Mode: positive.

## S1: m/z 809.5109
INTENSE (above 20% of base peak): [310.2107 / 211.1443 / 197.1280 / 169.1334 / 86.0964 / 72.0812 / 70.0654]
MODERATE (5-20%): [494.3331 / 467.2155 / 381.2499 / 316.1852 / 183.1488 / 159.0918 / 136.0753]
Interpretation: Low-mass fragments fit 159.0918 C10H11N2+, 86.0964 C5H12N+, 72.0812 C4H10N+, 70.0654 C4H8N+. Often a marker: 86.0964 (leucine or isoleucine immonium), 70.0654 (proline immonium); isomers are possible. tR 2.8 min.

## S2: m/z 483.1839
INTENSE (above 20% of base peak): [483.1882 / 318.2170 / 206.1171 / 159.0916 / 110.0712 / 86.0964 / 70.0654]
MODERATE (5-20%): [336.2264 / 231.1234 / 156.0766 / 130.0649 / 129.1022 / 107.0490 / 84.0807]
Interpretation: Low-mass fragments fit 159.0916 C10H11N2+, 130.0649 C9H8N+, 86.0964 C5H12N+, 84.0807 C5H10N+, 70.0654 C4H8N+. Often a marker: 159.0916 (tryptophan immonium), 130.0649 (indole methylene), 86.0964 (leucine or isoleucine immonium); isomers are possible. tR 2.8 min.

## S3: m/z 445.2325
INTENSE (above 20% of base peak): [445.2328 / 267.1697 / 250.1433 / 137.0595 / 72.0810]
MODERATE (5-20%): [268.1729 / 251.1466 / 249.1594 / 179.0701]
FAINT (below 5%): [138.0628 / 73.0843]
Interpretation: Tentatively JBIR-94, COc1cc(CCC(=O)NCCCCNC(=O)CCc2ccc(O)c(OC)c2)ccc1O (C24H32N2O6, [M+H]+). (p = 0.70). tR 2.8 min.
Candidates for C24H32N2O6 [M+H]+, with the chance of each: JBIR-94, COc1cc(CCC(=O)NCCCCNC(=O)CCc2ccc(O)c(OC)c2)ccc1O, p=70% | not listed, p=30%
Peak formulas, by exact mass: 72.0810 C4H10N+ | 137.0595 C8H9O2+ | 179.0701 C10H11O3+ | 249.1594 C14H21N2O2+ (C10H12O4 lost) | 250.1433 C14H20NO3+ (C10H13NO3 lost) | 267.1697 C14H23N2O3+ (C10H10O3 lost) | 445.2328 precursor

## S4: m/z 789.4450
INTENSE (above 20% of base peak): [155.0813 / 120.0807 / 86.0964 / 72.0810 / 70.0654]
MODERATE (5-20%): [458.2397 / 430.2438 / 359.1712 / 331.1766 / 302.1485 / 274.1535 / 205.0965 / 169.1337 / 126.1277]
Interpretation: Low-mass fragments fit 169.1337 C9H17N2O+, 126.1277 C8H16N+, 120.0807 C8H10N+, 86.0964 C5H12N+, 72.0810 C4H10N+, 70.0654 C4H8N+. Often a marker: 120.0807 (phenylalanine immonium), 86.0964 (leucine or isoleucine immonium), 70.0654 (proline immonium); isomers are possible. tR 2.8 min.

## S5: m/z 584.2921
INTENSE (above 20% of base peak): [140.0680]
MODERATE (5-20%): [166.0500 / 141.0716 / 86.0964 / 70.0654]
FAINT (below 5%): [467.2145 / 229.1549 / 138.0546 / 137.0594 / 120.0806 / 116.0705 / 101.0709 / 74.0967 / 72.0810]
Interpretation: Low-mass fragments fit 86.0964 C5H12N+, 70.0654 C4H8N+. Formula candidates: C29H43N3NaO8+ 0.08. tR 2.8 min.

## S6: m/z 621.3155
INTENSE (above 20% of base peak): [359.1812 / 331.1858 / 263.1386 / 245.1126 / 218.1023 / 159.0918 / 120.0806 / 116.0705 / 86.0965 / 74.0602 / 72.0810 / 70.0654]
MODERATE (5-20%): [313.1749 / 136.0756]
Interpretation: Likely formula C30H44N4O10 ([M+H]+, ion C30H45N4O10+). (p = 0.80). tR 2.9 min.
Peak formulas, by exact mass: 70.0654 C4H8N+ | 72.0810 C4H10N+ | 74.0602 C3H8NO+ | 86.0965 C5H12N+ | 116.0705 C5H10NO2+ | 120.0806 C8H10N+ | 136.0756 C8H10NO+ | 159.0918 C10H11N2+ | 218.1023 C9H16NO5+ | 245.1126 C10H17N2O5+ | 263.1386 C14H19N2O3+ | 313.1749 C15H25N2O5+ | 331.1858 C15H27N2O6+ | 359.1812 C16H27N2O7+

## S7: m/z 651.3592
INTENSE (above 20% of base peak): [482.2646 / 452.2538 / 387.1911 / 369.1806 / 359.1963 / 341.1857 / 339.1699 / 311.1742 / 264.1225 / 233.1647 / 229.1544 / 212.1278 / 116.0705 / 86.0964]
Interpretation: Best ion formula, uncertain: C32H51N4O10+. (p = 0.64). tR 2.9 min.
Peak formulas, by exact mass: 86.0964 C5H12N+ | 116.0705 C5H10NO2+ | 212.1278 C11H18NO3+ | 229.1544 C11H21N2O3+ | 233.1647 C14H21N2O+ | 264.1225 C14H18NO4+ | 311.1742 C19H23N2O2+ | 339.1699 C20H23N2O3+ | 341.1857 C20H25N2O3+ | 359.1963 C20H27N2O4+ | 369.1806 C21H25N2O4+ | 387.1911 C21H27N2O5+

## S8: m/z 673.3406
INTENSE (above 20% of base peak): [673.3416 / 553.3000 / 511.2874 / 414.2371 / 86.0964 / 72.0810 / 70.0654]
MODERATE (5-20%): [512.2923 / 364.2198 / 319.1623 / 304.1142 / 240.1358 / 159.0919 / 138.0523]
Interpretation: Best ion formula, uncertain: C32H50N4NaO10+. (p = 0.71). tR 2.9 min.
Peak formulas, by exact mass: 70.0654 C4H8N+ | 72.0810 C4H10N+ | 86.0964 C5H12N+ | 138.0523 C5H9NNaO2+ | 159.0919 C10H11N2+ | 240.1358 C14H19NNaO+ | 364.2198 C17H31N3NaO4+ | 673.3416 precursor

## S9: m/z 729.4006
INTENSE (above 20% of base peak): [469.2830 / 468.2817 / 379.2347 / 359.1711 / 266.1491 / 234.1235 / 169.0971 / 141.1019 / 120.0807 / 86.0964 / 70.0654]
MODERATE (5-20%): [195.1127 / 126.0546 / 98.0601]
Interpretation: Low-mass fragments fit 120.0807 C8H10N+, 98.0601 C5H8NO+, 86.0964 C5H12N+, 70.0654 C4H8N+. Often a marker: 120.0807 (phenylalanine immonium), 86.0964 (leucine or isoleucine immonium), 70.0654 (proline immonium); isomers are possible. tR 2.9 min.

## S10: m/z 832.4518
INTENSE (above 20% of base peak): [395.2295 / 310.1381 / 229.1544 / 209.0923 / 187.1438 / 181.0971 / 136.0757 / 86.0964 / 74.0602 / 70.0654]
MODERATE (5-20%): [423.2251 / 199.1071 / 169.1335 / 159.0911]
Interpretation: Low-mass fragments fit 159.0911 C10H11N2+, 136.0757 C8H10NO+, 86.0964 C5H12N+, 74.0602 C3H8NO+, 70.0654 C4H8N+. Often a marker: 159.0911 (tryptophan immonium), 136.0757 (tyrosine immonium), 86.0964 (leucine or isoleucine immonium); isomers are possible. tR 2.9 min.

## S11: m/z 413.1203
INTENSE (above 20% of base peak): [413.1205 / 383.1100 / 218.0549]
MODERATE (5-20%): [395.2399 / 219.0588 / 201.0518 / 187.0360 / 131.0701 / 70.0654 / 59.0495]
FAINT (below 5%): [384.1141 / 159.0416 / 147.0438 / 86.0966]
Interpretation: Precursor loses CH2O to 383.1100. Low-mass fragments fit 86.0966 C5H12N+, 70.0654 C4H8N+, 59.0495 C3H7O+. Often a marker: 70.0654 (proline immonium); isomers are possible. tR 2.9 min.

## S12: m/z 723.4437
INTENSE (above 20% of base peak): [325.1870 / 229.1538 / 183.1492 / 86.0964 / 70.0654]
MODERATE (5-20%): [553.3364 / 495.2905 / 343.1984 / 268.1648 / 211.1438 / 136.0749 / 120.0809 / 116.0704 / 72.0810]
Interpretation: Low-mass fragments fit 120.0809 C8H10N+, 116.0704 C5H10NO2+, 86.0964 C5H12N+, 72.0810 C4H10N+, 70.0654 C4H8N+. Often a marker: 86.0964 (leucine or isoleucine immonium), 70.0654 (proline immonium); isomers are possible. tR 2.9 min.

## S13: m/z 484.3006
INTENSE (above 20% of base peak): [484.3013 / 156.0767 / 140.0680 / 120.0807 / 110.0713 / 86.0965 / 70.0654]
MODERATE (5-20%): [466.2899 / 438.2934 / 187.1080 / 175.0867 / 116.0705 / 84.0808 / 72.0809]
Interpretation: Best ion formula, uncertain: C24H42N3O7+. A better scan would help confirm this. (p = 0.71). tR 2.9 min.
Peak formulas, by exact mass: 70.0654 C4H8N+ | 72.0809 C4H10N+ | 84.0808 C5H10N+ | 86.0965 C5H12N+ | 110.0713 C5H8N3+ | 116.0705 C5H10NO2+ | 120.0807 C8H10N+ | 156.0767 C6H10N3O2+ | 175.0867 C10H11N2O+ | 187.1080 C8H15N2O3+ | 438.2934 C23H40N3O5+ (CH2O2 lost) | 466.2899 C24H40N3O6+ (H2O lost) | 484.3013 precursor

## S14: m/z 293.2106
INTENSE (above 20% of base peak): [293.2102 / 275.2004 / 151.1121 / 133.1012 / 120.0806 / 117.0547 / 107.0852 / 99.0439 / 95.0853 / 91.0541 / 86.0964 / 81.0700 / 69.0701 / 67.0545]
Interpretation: Precursor loses H2O to 275.2004. Low-mass fragments fit 151.1121 C10H15O+, 133.1012 C10H13+, 117.0547 C5H9O3+, 107.0852 C8H11+, 95.0853 C7H11+, 91.0541 C7H7+, 86.0964 C5H12N+, 81.0700 C6H9+, 69.0701 C5H9+, 67.0545 C5H7+. Often a marker: 91.0541 (benzyl or tropylium), 86.0964 (leucine or isoleucine immonium); isomers are possible. tR 2.9 min.

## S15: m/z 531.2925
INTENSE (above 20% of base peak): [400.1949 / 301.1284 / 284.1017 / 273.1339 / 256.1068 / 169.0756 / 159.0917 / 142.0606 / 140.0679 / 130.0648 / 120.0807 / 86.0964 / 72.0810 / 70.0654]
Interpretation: Likely formula C26H38N6O6 ([M+H]+, ion C26H39N6O6+). (p = 0.80). tR 2.9 min.
Candidates for C26H38N6O6 [M+H]+, with the chance of each: CCC(C)C(NC(=O)C(NC(=O)C(Cc1c[nH]c2ccccc12)NC(=O)C(N)CC(N)=O)C(C)C)C(=O)O (in silico), p=7% | CC(C)CC(NC(=O)C(NC(=O)C(Cc1c[nH]c2ccccc12)NC(=O)C(N)CC(N)=O)C(C)C)C(=O)O (in silico), p=4% | not listed, p=89%
Peak formulas, by exact mass: 70.0654 C4H8N+ | 72.0810 C4H10N+ | 86.0964 C5H12N+ | 120.0807 C8H10N+ | 130.0648 C9H8N+ | 142.0606 C5H8N3O2+ | 159.0917 C10H11N2+ | 169.0756 C11H9N2+ | 256.1068 C14H14N3O2+ | 284.1017 C15H14N3O3+ | 301.1284 C15H17N4O3+

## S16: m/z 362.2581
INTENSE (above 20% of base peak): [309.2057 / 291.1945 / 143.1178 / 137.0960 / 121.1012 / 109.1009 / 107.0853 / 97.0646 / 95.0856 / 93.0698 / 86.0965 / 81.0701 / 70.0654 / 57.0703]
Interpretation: Low-mass fragments fit 121.1012 C9H13+, 109.1009 C8H13+, 107.0853 C8H11+, 95.0856 C7H11+, 93.0698 C7H9+, 86.0965 C5H12N+, 81.0701 C6H9+, 70.0654 C4H8N+, 57.0703 C4H9+. Often a marker: 86.0965 (leucine or isoleucine immonium), 70.0654 (proline immonium); isomers are possible. tR 2.9 min.

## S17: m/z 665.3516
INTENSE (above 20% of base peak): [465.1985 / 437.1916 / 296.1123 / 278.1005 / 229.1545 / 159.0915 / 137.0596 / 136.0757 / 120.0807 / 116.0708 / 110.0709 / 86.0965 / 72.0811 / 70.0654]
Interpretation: Low-mass fragments fit 159.0915 C10H11N2+, 120.0807 C8H10N+, 116.0708 C5H10NO2+, 110.0709 C5H8N3+, 86.0965 C5H12N+, 72.0811 C4H10N+, 70.0654 C4H8N+. Often a marker: 159.0915 (tryptophan immonium), 120.0807 (phenylalanine immonium), 110.0709 (histidine immonium); isomers are possible. tR 2.9 min.

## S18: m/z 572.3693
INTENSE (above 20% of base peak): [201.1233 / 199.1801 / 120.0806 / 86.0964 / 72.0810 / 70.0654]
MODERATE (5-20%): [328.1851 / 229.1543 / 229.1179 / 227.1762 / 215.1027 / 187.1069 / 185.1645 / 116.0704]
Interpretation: Best ion formula, uncertain: C30H55NO7P+. The call may need more than this one scan. (p = 0.57). tR 2.9 min.
Peak formulas, by exact mass: 70.0654 C4H8N+ | 72.0810 C4H10N+ | 86.0964 C5H12N+ | 116.0704 C5H10NO2+ | 120.0806 C8H10N+ | 215.1027 C7H20O5P+

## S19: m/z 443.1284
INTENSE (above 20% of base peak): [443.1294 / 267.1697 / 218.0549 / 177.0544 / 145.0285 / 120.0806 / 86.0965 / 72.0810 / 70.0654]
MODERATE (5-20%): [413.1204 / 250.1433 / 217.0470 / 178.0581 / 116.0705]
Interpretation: Low-mass fragments fit 120.0806 C8H10N+, 116.0705 C5H10NO2+, 86.0965 C5H12N+, 72.0810 C4H10N+, 70.0654 C4H8N+. Often a marker: 120.0806 (phenylalanine immonium), 86.0965 (leucine or isoleucine immonium), 70.0654 (proline immonium); isomers are possible. tR 3.0 min.

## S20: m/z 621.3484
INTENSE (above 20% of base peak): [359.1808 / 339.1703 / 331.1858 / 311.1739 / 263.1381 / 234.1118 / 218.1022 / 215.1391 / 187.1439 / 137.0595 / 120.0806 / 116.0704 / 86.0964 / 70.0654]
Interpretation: Low-mass fragments fit 120.0806 C8H10N+, 116.0704 C5H10NO2+, 86.0964 C5H12N+, 70.0654 C4H8N+. Often a marker: 120.0806 (phenylalanine immonium), 86.0964 (leucine or isoleucine immonium), 70.0654 (proline immonium); isomers are possible. tR 3.0 min.

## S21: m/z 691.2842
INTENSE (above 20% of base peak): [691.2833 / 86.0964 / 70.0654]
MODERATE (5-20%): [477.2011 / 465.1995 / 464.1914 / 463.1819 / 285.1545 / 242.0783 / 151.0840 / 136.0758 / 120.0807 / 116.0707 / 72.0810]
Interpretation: Best ion formula, uncertain: C35H44N2NaO11+. This ion alone may not settle the call. (p = 0.75). tR 3.0 min.
Peak formulas, by exact mass: 70.0654 C4H8N+ | 72.0810 C4H10N+ | 86.0964 C5H12N+ | 116.0707 C5H10NO2+ | 120.0807 C8H10N+ | 136.0758 C8H10NO+ | 151.0840 C6H12N2NaO+ | 242.0783 C12H13NNaO3+ | 285.1545 C11H25O8+ | 463.1819 C24H28N2NaO6+ | 691.2833 precursor

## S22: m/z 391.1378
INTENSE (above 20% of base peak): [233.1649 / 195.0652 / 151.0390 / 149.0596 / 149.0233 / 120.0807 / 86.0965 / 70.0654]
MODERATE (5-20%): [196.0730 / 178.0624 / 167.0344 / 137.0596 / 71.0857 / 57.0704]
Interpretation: Low-mass fragments fit 120.0807 C8H10N+, 86.0965 C5H12N+, 71.0857 C5H11+, 70.0654 C4H8N+, 57.0704 C4H9+. Often a marker: 120.0807 (phenylalanine immonium), 86.0965 (leucine or isoleucine immonium), 70.0654 (proline immonium); isomers are possible. tR 3.0 min.

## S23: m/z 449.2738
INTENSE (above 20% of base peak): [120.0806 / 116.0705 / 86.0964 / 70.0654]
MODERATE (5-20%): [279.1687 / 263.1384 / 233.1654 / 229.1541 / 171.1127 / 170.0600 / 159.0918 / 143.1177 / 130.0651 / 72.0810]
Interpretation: Likely formula C23H36N4O5 ([M+H]+, ion C23H37N4O5+). (p = 0.75). tR 3.0 min.
Peak formulas, by exact mass: 70.0654 C4H8N+ | 72.0810 C4H10N+ | 86.0964 C5H12N+ | 116.0705 C5H10NO2+ | 120.0806 C8H10N+ | 130.0651 C9H8N+ | 143.1177 C7H15N2O+ | 159.0918 C10H11N2+ | 170.0600 C11H8NO+ | 171.1127 C8H15N2O2+ | 229.1541 C11H21N2O3+ | 233.1654 C14H21N2O+ | 263.1384 C14H19N2O3+ (C9H18N2O2 lost) | 279.1687 C15H23N2O3+ (C8H14N2O2 lost)

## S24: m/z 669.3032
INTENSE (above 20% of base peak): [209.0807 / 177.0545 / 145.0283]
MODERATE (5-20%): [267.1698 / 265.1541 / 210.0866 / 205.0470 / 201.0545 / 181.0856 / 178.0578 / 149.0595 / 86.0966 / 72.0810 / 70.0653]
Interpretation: Best ion formula, uncertain: C35H45N2O11+. (p = 0.78). tR 3.0 min.
Peak formulas, by exact mass: 70.0653 C4H8N+ | 72.0810 C4H10N+ | 86.0966 C5H12N+ | 145.0283 C9H5O2+ | 149.0595 C9H9O2+ | 177.0545 C10H9O3+ | 181.0856 C10H13O3+ | 201.0545 C12H9O3+ | 209.0807 C11H13O4+ | 265.1541 C14H21N2O3+ | 267.1698 C14H23N2O3+

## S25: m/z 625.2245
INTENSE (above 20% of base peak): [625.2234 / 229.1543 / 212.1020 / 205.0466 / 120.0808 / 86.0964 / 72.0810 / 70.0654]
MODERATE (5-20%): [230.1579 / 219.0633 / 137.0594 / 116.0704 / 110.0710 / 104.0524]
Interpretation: Low-mass fragments fit 120.0808 C8H10N+, 116.0704 C5H10NO2+, 86.0964 C5H12N+, 72.0810 C4H10N+, 70.0654 C4H8N+. Often a marker: 120.0808 (phenylalanine immonium), 86.0964 (leucine or isoleucine immonium), 70.0654 (proline immonium); isomers are possible. tR 3.0 min.

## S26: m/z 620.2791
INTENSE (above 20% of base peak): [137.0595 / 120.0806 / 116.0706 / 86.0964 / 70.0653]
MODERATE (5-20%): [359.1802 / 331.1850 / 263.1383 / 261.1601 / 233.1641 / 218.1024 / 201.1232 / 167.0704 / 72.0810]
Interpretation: Low-mass fragments fit 120.0806 C8H10N+, 116.0706 C5H10NO2+, 86.0964 C5H12N+, 72.0810 C4H10N+, 70.0653 C4H8N+. Often a marker: 120.0806 (phenylalanine immonium), 86.0964 (leucine or isoleucine immonium), 70.0653 (proline immonium); isomers are possible. tR 3.0 min.

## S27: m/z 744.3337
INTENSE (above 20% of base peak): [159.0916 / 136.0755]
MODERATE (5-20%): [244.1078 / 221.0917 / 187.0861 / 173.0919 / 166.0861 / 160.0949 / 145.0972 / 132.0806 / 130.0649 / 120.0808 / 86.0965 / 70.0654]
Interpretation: Low-mass fragments fit 159.0916 C10H11N2+, 132.0806 C9H10N+, 130.0649 C9H8N+, 120.0808 C8H10N+, 86.0965 C5H12N+, 70.0654 C4H8N+. Often a marker: 159.0916 (tryptophan immonium), 130.0649 (indole methylene); isomers are possible. tR 3.0 min.

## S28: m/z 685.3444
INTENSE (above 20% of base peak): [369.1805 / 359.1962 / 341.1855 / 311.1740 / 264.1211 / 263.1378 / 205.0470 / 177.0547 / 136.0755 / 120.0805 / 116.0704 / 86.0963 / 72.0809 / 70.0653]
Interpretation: Best ion formula, uncertain: C35H49N4O10+. (p = 0.52). tR 3.0 min.
Peak formulas, by exact mass: 70.0653 C4H8N+ | 72.0809 C4H10N+ | 86.0963 C5H12N+ | 116.0704 C5H10NO2+ | 120.0805 C8H10N+ | 136.0755 C8H10NO+ | 177.0547 C10H9O3+ | 205.0470 C9H7N3O3+• | 263.1378 C14H19N2O3+ | 311.1740 C19H23N2O2+ | 341.1855 C20H25N2O3+ | 359.1962 C20H27N2O4+ | 369.1805 C21H25N2O4+

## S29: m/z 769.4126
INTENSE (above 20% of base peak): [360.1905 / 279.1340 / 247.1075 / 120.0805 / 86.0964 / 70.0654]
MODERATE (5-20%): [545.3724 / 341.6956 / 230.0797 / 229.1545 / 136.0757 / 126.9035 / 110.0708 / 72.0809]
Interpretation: Low-mass fragments fit 120.0805 C8H10N+, 110.0708 C5H8N3+, 86.0964 C5H12N+, 72.0809 C4H10N+, 70.0654 C4H8N+. Often a marker: 120.0805 (phenylalanine immonium), 86.0964 (leucine or isoleucine immonium), 70.0654 (proline immonium); isomers are possible. tR 3.0 min.

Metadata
Organism: Mus musculus
MS platform: Q Exactive
Preparation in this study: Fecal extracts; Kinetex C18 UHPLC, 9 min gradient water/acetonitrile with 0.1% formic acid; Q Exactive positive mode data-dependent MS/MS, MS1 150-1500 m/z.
Material: feces
Method: C18 UHPLC, Q Exactive, positive mode
Strain: C57BL/6N
Study: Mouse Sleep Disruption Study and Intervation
